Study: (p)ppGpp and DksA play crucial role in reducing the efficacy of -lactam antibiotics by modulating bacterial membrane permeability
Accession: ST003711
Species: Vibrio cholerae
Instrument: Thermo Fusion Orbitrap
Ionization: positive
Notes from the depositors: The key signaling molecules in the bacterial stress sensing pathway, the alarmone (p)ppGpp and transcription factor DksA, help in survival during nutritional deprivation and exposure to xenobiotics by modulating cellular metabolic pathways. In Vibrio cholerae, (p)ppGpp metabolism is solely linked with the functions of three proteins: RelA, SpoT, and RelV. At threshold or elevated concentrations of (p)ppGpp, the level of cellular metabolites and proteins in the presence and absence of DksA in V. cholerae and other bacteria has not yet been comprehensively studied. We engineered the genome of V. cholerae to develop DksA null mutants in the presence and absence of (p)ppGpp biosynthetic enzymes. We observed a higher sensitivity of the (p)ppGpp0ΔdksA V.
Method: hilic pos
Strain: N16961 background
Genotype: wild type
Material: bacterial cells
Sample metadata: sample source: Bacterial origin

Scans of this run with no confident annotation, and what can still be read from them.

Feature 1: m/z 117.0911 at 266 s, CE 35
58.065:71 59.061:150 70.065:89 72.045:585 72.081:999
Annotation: Best ion formula, uncertain: C6H13O2+. May be an in-source fragment. Some main peaks are unassigned, so the spectrum may be mixed. The spectrum may be mixed.

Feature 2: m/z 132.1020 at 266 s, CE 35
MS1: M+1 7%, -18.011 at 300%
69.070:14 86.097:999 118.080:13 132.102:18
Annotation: Likely formula C6H13NO2 ([M+H]+, ion C6H14NO2+). Likely class: Carboxylic acids and derivatives.
Annotated peaks: m/z 132.102 precursor | m/z 86.097 C5H12N+ (loss of CH2O2)
Structure candidates for C6H13NO2 [M+H]+, most likely first: Leucine, CC(C)CC(N)C(=O)O: 0.36 | Isoleucine, CCC(C)C(N)C(=O)O: 0.09 | Norleucine, CCCCC(N)C(=O)O: 0.04 | other: 0.51

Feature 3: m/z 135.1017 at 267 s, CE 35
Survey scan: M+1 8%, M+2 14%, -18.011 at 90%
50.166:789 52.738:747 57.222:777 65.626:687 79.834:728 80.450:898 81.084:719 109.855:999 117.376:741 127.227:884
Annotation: The ion is C6H15O3+. A better scan would help confirm this. Some main peaks are unassigned, so the spectrum may be mixed.

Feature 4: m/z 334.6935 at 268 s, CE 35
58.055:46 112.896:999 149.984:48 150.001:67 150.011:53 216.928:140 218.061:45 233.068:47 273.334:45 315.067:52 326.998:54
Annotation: Likely inorganic or metal-containing ion. A better scan would help confirm this.

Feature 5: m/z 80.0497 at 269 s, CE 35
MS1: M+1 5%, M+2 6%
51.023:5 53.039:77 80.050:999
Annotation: The ion is C5H6N+.
Annotated peaks: m/z 80.050 precursor | m/z 53.039 C4H5+ (loss of HCN) | m/z 51.023 C4H3+ (loss of CH3N)

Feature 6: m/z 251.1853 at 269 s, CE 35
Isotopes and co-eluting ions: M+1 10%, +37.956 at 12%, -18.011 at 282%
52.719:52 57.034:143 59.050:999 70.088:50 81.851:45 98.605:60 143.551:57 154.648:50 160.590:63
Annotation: Best ion formula, uncertain: C12H27O5+.
Annotated peaks: m/z 59.050 C3H7O+ | m/z 57.034 C3H5O+
Structure candidates for C12H26O5 [M+H]+, most likely first: Tetrapropylene glycol, CC(O)COC(C)COC(C)COC(C)CO: 0.40 | CC(O)COC(C)COCC(C)OCC(C)O: 0.16 | CCC(O)OC(C)COCC(C)OC(O)CC: 0.06 | other: 0.38

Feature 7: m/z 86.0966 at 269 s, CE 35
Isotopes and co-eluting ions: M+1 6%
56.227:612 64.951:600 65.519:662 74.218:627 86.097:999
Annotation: Best ion formula, uncertain: C5H12N+. A better scan would help confirm this. Some main peaks are unassigned, so the spectrum may be mixed.

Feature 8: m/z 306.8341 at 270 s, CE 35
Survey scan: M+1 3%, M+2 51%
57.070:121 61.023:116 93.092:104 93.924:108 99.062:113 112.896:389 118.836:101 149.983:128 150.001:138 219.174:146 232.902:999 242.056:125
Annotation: Likely inorganic or metal-containing ion. A better scan would help confirm this.

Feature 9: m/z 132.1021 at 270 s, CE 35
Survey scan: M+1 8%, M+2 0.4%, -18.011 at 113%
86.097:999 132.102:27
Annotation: Likely formula C6H13NO2 ([M+H]+, ion C6H14NO2+). A better scan would help confirm this.
Annotated peaks: m/z 132.102 precursor | m/z 86.097 C5H12N+ (loss of CH2O2)
Structure candidates for C6H13NO2 [M+H]+, most likely first: Isoleucine, CCC(C)C(N)C(=O)O: 0.30 | Leucine, CC(C)CC(N)C(=O)O: 0.04 | other: 0.66

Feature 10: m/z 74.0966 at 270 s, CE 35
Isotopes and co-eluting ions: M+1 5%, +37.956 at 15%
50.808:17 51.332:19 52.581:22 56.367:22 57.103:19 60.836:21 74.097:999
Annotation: Best ion formula, uncertain: C4H12N+. A better scan would help confirm this.

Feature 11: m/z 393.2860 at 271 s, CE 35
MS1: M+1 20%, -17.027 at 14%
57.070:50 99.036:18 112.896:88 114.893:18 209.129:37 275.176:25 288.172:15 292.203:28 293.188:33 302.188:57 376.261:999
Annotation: [M+NH4]+ of C21H33N3O3; a weak lead is CC(C)(C)C(=O)Nc1cc(NC(=O)C(C)(C)C)cc(NC(=O)C(C)(C)C)c1 or something close to it. Likely class: Benzene and substituted derivatives.
Annotated peaks: m/z 376.261 C21H34N3O3+ (loss of NH3) | m/z 57.070 C4H9+
Structure candidates for C21H33N3O3 [M+NH4]+, most likely first: CC(C)(C)C(=O)Nc1cc(NC(=O)C(C)(C)C)cc(NC(=O)C(C)(C)C)c1: 0.36 | other: 0.64

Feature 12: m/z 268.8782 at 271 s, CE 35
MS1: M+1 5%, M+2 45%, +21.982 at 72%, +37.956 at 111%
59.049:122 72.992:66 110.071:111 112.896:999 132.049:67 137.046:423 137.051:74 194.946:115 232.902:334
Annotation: Likely inorganic or metal-containing ion.

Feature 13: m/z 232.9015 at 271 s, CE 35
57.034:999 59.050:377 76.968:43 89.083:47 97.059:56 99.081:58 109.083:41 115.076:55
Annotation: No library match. No formula scored well. The spectrum may be mixed.

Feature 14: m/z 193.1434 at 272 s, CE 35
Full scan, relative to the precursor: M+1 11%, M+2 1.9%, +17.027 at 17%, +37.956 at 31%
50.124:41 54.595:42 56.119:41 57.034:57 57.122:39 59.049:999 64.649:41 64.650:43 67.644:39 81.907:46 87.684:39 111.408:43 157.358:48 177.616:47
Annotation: The ion is C9H21O4+.
Annotated peaks: m/z 59.049 C3H7O+ | m/z 57.034 C3H5O+
Structure candidates for C9H20O4 [M+H]+, most likely first: 2-[2-(2-hydroxypropoxy)propoxy]propan-1-ol, CC(O)COC(C)COC(C)CO: 0.30 | CC(CO)OCCCOCCCO (in silico): 0.03 | other: 0.67

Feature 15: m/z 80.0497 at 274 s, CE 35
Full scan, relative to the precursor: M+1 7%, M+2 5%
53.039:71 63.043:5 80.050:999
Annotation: The ion is C5H6N+. A better scan would help confirm this.
Annotated peaks: m/z 80.050 precursor | m/z 53.039 C4H5+ (loss of HCN)
